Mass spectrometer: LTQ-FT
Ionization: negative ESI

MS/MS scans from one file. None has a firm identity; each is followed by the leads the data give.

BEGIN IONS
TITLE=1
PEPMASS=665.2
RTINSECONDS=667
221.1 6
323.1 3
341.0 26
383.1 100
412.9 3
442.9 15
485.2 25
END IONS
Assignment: Fragment formulas: 485.2 C15H33O17-, 341.0 C10H13O13-. Tentative composition C24H41O21-.

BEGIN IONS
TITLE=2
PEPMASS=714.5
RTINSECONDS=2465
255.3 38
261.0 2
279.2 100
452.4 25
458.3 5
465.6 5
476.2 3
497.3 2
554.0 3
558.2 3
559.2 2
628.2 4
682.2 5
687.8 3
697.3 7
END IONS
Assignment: Tentative composition C39H73NO8P-.

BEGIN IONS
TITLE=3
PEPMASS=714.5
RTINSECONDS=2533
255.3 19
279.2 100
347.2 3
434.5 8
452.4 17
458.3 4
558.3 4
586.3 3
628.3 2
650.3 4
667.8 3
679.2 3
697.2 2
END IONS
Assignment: Tentative composition C39H73NO8P-.
